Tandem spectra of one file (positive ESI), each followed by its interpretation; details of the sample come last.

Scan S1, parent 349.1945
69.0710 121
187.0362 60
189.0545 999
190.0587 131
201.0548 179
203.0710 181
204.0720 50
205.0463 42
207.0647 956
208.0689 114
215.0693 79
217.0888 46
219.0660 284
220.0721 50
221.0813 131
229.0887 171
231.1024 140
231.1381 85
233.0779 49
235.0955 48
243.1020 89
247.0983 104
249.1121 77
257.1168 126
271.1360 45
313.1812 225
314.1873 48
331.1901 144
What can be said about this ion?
Best ion formula, uncertain: C18H30NaO5+. The call may need more than this one scan. Elutes at 13.1 min.

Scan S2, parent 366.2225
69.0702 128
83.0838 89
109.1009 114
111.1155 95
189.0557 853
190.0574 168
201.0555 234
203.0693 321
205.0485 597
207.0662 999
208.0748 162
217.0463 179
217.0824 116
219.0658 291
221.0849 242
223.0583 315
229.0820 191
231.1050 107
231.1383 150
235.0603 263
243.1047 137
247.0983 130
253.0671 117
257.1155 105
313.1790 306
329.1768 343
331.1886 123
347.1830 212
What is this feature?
[M+NH4]+ of C20H28O5, probably CC(C)=CCCC(C)C1c2cc(C(=O)O)c(O)c(O)c2C(C)CC1O. Some main peaks are unassigned, so the spectrum may be mixed. Elutes at 13.1 min.

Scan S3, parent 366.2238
69.0697 197 = C5H9+
83.0881 134
109.0997 126 = C8H13+
189.0544 999 = C11H9O3+
201.0538 259 = C12H9O3+
203.0730 235
205.0496 704
207.0645 964 = C11H11O4+
208.0706 104
215.0725 84
217.0847 118
219.0659 171
220.0659 88
221.0789 265 = C12H13O4+
222.0812 96
223.0601 241 = C11H11O5+
229.0888 141
231.0974 186
235.0645 300
247.0929 253
253.0655 115
257.1200 115
313.1855 289
314.1820 108
329.1737 333
330.1808 96
331.1877 108 = C20H27O4+
347.1846 232
What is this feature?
Best ion formula, uncertain: C20H32NO5+. Elutes at 13.2 min.

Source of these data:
Species: Eremophila subteretifolia
Instrument: micrOTOF-Q II
Preparation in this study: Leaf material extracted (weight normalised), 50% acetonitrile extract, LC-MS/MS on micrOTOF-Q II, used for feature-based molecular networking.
Material: leaf extract
Setting: southwestern temperate
Phylogenetic clade: h14
Study: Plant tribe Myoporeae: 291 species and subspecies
